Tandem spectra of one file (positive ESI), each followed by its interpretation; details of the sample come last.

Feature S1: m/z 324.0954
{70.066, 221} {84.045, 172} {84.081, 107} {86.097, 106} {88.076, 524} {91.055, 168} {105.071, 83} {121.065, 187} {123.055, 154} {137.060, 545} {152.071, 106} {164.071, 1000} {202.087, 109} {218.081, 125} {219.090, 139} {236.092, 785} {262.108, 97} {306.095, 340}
Low-mass fragments fit 121.065 C8H9O+, 91.055 C7H7+, 88.076 C4H10NO+, 84.045 C4H6NO+, 70.066 C4H8N+. Possible markers: 91.055 (benzyl or tropylium), 84.045 (glutamate or glutamine fragment), 70.066 (proline immonium). CE 27.5.

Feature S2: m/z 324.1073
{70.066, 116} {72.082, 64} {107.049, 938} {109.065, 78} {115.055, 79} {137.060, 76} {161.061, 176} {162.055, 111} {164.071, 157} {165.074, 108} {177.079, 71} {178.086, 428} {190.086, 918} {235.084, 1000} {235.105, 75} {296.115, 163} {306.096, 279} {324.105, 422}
Precursor loses H2O to 306.096, C6H10O5 to 162.055. Main product ions: 190.086 C11H12NO2+, 107.049 C7H7O+. Best ion formula, uncertain: C15H18NO7+. CE 27.5.

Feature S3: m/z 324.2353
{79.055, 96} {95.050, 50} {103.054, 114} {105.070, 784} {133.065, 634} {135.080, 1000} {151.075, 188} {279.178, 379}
Precursor loses C2H7N to 279.178. Main product ions: 279.178 C17H27OS+, 135.080 C9H11O+, 133.065 C9H9O+, 105.070 C8H9+. Best ion formula, uncertain: C19H34NOS+. CE 27.5.

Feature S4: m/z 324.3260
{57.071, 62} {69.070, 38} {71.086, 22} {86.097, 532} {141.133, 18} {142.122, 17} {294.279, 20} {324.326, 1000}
Main product ions: 86.097 C5H12N+, 69.070 C5H9+, 57.071 C4H9+. [M+H]+ of C21H41NO; a weak lead is 1-piperidin-1-ylhexadecan-1-one, CCCCCCCCCCCCCCCC(=O)N1CCCCC1 or something close to it. Likely class: Piperidines. CE 27.5.
Candidates for C21H41NO [M+H]+, with the chance of each: 1-piperidin-1-ylhexadecan-1-one, CCCCCCCCCCCCCCCC(=O)N1CCCCC1 66%; not listed 34%

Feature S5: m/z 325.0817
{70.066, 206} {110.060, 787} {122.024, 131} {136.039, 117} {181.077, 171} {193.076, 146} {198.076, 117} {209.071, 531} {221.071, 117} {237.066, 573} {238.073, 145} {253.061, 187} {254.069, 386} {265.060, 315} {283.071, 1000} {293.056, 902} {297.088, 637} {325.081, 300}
Precursor loses CO to 297.088, CH4O to 293.056, C2H2O to 283.071, C2H4O2 to 265.060. Peaks explained: 293.056 C16H9N2O4+, 283.071 C15H11N2O4+. Ion C17H13N2O5+, likely [M+H]+ of C17H12N2O5; structure open. CE 27.5.

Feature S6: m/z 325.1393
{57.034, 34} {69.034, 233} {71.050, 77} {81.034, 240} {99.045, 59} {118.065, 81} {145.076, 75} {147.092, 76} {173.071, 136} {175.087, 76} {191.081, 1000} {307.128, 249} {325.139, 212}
Fragments: 191.081 C10H11N2O2+, 173.071 C10H9N2O+, 118.065 C8H8N+, 81.034 C5H5O+, 71.050 C4H7O+, 69.034 C4H5O+. [M+H]+ of C15H20N2O6, probably Quinoxalinedione + 2Methyl +, Cc1cc2[nH]c(=O)c(=O)n(CC(O)C(O)C(O)CO)c2cc1C. Likely class: Diazanaphthalenes. CE 27.5.
Candidates for C15H20N2O6 [M+H]+, with the chance of each: Quinoxalinedione + 2Methyl +, Cc1cc2[nH]c(=O)c(=O)n(CC(O)C(O)C(O)CO)c2cc1C 82%; not listed 18%

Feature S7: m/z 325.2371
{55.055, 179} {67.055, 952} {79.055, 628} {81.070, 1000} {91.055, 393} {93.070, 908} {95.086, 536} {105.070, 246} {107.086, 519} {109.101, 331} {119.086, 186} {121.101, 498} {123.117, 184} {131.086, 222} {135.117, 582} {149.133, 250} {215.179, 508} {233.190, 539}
Fragment formulas: 81.070 C6H9+, 67.055 C5H7+. Likely the lipid MG 16:3 (C19H32O4, [M+H]+). CE 27.5.

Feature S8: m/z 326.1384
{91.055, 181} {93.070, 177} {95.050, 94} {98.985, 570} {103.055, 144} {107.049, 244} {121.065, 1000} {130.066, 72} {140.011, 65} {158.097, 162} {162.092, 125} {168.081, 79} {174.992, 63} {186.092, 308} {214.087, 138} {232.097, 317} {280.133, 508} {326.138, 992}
Precursor loses CH2O2 to 280.133. Assigned ions: 232.097 C13H14NO3+, 186.092 C12H12NO+, 121.065 C8H9O+. Ion C19H20NO4+, likely [M+H]+ of C19H19NO4; structure open. CE 27.5.

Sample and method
Source given for the study: Marchantia polymorpha
Acquired on: Q Exactive
Data set: Reference metabolome of Marchantia polymorpha, several tissues, redundant spectra removed
